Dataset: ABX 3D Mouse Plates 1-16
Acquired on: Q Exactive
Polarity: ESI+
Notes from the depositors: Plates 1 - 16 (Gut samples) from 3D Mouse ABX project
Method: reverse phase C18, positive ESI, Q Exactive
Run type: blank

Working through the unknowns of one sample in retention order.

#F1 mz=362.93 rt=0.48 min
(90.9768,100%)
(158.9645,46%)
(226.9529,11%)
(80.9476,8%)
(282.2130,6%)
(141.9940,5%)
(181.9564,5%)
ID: Reads as salt cluster ion (C2H9O10SNa6+). Estimated probability 0.97.

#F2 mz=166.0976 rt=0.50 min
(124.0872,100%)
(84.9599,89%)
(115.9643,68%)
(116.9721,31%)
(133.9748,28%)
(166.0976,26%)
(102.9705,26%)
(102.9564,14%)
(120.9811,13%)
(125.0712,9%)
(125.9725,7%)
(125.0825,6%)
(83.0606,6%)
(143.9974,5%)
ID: No formula scored well. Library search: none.

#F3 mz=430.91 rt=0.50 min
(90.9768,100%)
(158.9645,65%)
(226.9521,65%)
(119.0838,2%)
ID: Reads as inorganic or metal-containing ion. Estimated probability 0.80.

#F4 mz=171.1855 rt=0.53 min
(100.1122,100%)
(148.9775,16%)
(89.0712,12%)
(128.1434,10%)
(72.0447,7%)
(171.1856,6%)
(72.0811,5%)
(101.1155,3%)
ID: No formula scored well. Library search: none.

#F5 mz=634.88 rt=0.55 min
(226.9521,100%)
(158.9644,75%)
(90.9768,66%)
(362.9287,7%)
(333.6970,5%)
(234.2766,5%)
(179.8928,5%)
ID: Reads as inorganic or metal-containing ion. Estimated probability 0.80.

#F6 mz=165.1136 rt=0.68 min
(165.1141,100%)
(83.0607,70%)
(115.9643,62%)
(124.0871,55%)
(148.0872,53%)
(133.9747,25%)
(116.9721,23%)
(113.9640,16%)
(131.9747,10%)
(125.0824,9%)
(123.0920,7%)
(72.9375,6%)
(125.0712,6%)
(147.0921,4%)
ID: The ion at 83.0607 would be the monomer if this is a proton-bound dimer. No formula scored well. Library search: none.

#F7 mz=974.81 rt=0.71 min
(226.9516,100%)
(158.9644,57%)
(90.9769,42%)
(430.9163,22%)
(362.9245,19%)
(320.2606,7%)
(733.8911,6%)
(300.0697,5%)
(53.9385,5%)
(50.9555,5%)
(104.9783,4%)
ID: Reads as salt cluster ion (C14H10O24F6Na13+). Estimated probability 0.88.

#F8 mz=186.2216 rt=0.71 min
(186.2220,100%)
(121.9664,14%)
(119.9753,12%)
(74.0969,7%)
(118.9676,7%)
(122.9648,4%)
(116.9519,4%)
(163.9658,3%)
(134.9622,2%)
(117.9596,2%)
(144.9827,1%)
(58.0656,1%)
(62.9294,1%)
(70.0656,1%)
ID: No formula scored well. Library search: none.

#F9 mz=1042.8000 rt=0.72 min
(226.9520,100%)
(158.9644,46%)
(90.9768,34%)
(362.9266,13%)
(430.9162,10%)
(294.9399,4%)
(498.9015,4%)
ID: Reads as salt cluster ion (C15H11O26F6Na14+). Estimated probability 0.90.

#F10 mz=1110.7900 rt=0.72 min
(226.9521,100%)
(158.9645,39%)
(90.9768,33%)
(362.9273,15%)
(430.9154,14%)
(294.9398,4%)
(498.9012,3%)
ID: Reads as salt cluster ion (C16H12O28F6Na15+). Estimated probability 0.89.

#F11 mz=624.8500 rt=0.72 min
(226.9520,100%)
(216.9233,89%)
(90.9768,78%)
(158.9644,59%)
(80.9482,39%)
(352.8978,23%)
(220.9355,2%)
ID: Reads as inorganic or metal-containing ion. Estimated probability 0.80.

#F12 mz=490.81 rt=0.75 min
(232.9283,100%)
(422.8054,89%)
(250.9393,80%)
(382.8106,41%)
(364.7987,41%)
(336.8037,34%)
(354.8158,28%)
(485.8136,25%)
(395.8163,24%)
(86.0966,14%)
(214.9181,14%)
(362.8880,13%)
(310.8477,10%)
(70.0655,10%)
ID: Reads as inorganic or metal-containing ion. Estimated probability 0.65.

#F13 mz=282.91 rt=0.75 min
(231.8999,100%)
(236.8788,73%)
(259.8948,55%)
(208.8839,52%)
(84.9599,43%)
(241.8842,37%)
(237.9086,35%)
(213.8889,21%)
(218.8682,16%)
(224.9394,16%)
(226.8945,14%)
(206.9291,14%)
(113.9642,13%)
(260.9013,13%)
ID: Reads as inorganic or metal-containing ion. Estimated probability 0.80.

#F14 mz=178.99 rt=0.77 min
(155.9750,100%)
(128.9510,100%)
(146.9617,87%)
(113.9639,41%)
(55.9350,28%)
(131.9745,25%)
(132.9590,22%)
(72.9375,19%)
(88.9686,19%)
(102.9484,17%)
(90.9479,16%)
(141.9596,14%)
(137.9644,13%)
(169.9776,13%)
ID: Reads as inorganic or metal-containing ion. Estimated probability 0.80.

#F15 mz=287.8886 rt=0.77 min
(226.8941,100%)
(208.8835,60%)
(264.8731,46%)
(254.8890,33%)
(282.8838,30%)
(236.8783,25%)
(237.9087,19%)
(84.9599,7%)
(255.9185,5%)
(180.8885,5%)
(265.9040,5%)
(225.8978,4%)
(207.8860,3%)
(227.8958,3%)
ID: Reads as inorganic or metal-containing ion. Estimated probability 0.80.

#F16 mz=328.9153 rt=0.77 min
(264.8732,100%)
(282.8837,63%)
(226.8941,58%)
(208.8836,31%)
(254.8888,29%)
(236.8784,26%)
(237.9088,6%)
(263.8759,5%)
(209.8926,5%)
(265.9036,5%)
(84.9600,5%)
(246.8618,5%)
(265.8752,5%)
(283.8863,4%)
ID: Reads as inorganic or metal-containing ion. Estimated probability 0.80.

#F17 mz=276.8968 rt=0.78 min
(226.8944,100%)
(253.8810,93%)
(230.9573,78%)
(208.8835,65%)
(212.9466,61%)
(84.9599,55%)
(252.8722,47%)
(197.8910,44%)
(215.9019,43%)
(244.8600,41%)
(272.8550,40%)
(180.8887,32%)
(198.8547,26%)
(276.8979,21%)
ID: Reads as inorganic or metal-containing ion. Estimated probability 0.65.

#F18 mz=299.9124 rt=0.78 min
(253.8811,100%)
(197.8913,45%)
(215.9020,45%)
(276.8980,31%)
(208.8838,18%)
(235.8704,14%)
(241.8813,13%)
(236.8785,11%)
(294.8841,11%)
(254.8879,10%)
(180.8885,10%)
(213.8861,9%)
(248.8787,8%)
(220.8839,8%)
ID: Reads as inorganic or metal-containing ion. Estimated probability 0.80.

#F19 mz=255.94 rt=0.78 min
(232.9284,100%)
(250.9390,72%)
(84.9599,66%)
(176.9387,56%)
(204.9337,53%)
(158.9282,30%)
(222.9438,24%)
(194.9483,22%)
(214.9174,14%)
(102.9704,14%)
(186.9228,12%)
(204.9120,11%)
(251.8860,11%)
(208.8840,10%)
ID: Reads as inorganic or metal-containing ion. Estimated probability 0.80.

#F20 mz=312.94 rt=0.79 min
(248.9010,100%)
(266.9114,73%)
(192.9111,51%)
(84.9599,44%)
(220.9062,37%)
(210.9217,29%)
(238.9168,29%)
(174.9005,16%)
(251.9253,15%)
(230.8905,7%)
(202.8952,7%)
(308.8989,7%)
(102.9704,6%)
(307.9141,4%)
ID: Reads as inorganic or metal-containing ion. Estimated probability 0.80.

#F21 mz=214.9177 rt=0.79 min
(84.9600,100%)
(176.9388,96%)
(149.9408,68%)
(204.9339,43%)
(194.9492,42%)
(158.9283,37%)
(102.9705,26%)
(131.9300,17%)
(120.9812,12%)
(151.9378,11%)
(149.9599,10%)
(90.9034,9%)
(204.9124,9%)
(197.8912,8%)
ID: Reads as inorganic or metal-containing ion. Estimated probability 0.80.

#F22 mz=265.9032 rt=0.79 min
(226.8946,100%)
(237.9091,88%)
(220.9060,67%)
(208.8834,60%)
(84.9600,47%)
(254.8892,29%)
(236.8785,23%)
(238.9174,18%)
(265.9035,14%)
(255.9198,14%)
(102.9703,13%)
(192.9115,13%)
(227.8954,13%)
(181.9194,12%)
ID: Reads as inorganic or metal-containing ion. Estimated probability 0.80.

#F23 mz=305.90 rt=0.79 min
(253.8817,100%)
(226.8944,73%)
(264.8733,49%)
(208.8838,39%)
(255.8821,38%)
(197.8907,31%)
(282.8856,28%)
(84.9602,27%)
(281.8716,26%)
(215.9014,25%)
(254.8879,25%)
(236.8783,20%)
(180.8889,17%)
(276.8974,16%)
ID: Reads as inorganic or metal-containing ion. Estimated probability 0.80.

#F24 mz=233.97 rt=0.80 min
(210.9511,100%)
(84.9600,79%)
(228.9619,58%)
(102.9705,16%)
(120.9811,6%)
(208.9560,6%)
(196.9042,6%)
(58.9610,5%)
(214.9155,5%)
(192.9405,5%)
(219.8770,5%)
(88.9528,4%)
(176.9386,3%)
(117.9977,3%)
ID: Reads as inorganic or metal-containing ion. Estimated probability 0.80.

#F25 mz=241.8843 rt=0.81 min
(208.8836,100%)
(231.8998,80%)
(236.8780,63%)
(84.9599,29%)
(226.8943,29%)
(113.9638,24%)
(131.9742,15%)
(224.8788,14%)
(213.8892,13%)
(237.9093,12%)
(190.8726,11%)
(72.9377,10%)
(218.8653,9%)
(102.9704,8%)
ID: Reads as inorganic or metal-containing ion. Estimated probability 0.80.

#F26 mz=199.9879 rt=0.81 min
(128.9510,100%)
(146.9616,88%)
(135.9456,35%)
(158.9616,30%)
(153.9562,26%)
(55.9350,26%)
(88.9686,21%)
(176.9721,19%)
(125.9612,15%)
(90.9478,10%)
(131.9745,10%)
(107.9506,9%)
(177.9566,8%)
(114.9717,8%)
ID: Reads as inorganic or metal-containing ion. Estimated probability 0.80.

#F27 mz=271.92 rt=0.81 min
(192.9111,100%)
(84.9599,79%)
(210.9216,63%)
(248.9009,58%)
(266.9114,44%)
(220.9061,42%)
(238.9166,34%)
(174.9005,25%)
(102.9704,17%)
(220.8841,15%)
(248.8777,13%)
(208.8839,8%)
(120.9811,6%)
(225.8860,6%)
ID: Reads as inorganic or metal-containing ion. Estimated probability 0.80.

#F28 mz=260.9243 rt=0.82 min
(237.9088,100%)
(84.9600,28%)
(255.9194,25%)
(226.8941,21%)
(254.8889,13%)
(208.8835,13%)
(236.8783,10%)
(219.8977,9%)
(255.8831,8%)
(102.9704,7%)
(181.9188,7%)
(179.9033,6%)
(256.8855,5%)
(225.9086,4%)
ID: Reads as inorganic or metal-containing ion. Estimated probability 0.80.

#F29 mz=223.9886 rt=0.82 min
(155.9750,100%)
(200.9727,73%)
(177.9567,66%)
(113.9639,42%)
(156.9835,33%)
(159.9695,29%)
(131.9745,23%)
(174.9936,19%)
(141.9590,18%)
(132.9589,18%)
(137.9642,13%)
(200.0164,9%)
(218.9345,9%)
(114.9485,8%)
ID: Reads as inorganic or metal-containing ion. Estimated probability 0.80.
